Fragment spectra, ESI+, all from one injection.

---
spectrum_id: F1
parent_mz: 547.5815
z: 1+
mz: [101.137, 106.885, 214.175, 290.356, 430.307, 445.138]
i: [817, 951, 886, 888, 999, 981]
Best ion formula, uncertain: C38H75O+. A better scan would help confirm this. RT 67.8 min.

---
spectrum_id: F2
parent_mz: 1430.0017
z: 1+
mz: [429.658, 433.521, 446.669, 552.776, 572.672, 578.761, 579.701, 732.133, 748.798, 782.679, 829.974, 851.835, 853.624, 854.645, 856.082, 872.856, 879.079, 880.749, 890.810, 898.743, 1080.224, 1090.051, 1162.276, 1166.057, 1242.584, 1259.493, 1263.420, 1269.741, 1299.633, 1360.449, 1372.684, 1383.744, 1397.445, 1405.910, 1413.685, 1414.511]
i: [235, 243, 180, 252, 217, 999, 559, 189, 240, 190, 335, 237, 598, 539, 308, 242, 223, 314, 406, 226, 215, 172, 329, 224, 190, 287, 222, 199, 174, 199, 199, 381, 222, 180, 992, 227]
Best ion formula, uncertain: C79H147O17P2+. Another ion of the same compound would help confirm this. Some main peaks are unassigned, so the spectrum may be mixed. RT 67.9 min.

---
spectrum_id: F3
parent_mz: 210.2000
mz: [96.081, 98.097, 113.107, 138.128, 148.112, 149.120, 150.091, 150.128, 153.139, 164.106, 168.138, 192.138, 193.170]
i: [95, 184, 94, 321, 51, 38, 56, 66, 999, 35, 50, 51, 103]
Formula: undetermined. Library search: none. RT 67.9 min.

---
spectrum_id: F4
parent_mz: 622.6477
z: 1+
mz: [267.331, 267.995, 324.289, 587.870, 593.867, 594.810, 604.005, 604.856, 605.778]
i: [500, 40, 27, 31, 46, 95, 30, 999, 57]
Best ion formula, uncertain: C41H84NO2+. A better scan would help confirm this. Some main peaks are unassigned, so the spectrum may be mixed. RT 67.9 min.

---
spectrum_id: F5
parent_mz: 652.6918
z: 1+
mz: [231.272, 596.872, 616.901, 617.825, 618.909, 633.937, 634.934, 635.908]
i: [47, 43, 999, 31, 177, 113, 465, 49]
Reads as inorganic or metal-containing ion. Estimated probability 0.80. RT 67.9 min.

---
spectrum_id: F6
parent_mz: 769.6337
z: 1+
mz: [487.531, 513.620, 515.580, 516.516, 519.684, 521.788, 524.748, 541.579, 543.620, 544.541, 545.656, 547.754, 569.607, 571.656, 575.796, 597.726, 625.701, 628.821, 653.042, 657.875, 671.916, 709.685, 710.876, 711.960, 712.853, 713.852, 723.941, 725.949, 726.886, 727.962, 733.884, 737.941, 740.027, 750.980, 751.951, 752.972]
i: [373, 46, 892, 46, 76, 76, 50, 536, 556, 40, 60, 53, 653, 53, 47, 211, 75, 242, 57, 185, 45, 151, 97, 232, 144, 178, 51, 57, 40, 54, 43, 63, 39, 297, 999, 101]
Best ion formula, uncertain: C49H85O6+. RT 68.0 min.

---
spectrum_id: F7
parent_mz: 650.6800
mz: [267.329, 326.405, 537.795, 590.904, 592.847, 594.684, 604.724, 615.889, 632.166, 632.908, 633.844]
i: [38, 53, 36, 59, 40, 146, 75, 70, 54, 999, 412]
Reads as inorganic or metal-containing ion. A better scan would help confirm this. Estimated probability 0.78. RT 68.0 min.

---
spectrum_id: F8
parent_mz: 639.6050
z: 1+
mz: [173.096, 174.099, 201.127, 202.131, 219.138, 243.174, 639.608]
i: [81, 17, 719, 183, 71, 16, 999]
Ranked ion formulas (unconfirmed): C44H79O2+ (69% of fragment height); C39H79N2O4+ (96% of fragment height). The first would be C44H78O2 as [M+H]+. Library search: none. RT 68.0 min.

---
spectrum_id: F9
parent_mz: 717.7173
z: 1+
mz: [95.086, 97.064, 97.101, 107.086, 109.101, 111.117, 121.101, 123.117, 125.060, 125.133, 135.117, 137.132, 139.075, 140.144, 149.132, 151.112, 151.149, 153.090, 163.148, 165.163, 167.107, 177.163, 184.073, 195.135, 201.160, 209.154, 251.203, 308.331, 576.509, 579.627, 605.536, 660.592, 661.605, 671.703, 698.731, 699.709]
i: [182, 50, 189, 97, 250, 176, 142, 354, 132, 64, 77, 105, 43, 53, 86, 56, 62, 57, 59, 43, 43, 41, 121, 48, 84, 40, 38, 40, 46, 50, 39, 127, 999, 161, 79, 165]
Neutral losses: H2O to 699.709. Low-mass fragments fit 123.117 C9H15+, 109.101 C8H13+, 97.101 C7H13+. Formula: undetermined. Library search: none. RT 68.1 min.

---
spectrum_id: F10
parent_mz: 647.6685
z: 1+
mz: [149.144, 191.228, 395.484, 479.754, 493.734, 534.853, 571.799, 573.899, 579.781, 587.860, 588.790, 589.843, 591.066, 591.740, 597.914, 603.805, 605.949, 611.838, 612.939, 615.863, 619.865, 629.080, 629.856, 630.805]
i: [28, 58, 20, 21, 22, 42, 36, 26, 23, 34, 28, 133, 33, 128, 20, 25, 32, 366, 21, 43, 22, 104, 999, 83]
Best ion formula, uncertain: C44H87O2+. A better scan would help confirm this. RT 68.1 min.

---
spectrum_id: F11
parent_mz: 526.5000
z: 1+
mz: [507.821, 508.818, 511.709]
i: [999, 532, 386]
Reads as inorganic or metal-containing ion. A better scan would help confirm this. Estimated probability 0.78. RT 68.2 min.

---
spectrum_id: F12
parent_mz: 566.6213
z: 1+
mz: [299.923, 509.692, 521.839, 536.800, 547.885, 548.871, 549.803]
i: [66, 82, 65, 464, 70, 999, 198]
Reads as inorganic or metal-containing ion. A better scan would help confirm this. Estimated probability 0.69. RT 68.2 min.

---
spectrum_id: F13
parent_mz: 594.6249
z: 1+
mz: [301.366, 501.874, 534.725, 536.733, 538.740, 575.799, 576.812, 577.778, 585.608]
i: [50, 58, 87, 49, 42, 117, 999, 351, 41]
Reads as inorganic or metal-containing ion. A better scan would help confirm this. Estimated probability 0.70. RT 68.2 min.

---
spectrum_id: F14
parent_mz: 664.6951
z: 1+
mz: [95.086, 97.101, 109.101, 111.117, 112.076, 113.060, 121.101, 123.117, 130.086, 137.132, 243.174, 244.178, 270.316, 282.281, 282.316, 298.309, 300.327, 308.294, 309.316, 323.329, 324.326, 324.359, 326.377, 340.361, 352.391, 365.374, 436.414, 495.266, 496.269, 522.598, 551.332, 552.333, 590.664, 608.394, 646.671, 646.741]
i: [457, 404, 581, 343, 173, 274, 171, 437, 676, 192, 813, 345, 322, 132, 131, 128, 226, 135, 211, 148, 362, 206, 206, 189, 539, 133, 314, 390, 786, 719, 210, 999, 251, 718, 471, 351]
Best ion formula, uncertain: C44H90NO2+. RT 68.2 min.

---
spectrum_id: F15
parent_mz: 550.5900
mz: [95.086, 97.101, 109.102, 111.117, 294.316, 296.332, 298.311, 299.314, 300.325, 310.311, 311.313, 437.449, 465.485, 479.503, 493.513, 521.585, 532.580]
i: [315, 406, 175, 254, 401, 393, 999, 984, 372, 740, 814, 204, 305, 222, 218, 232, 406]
Neutral losses: H2O to 532.580. Best ion formula, uncertain: C37H76NO+. A better scan would help confirm this. Estimated probability 0.67. RT 68.2 min.

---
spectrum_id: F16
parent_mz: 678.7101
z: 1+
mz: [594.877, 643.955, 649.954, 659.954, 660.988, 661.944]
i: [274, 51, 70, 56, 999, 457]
Reads as inorganic or metal-containing ion. A better scan would help confirm this. Estimated probability 0.72. RT 68.3 min.

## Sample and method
Species: Homo sapiens
Acquired on: LTQ Orbitrap Velos
Preparation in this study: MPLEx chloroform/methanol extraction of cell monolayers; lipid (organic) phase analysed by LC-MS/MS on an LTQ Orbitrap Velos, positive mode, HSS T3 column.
Run details: time: 24 h; treatment: mock infection; method: lipidomics LC-MS/MS positive mode, HSS T3 column, LTQ Orbitrap Velos; material: primary human airway epithelial cells
Data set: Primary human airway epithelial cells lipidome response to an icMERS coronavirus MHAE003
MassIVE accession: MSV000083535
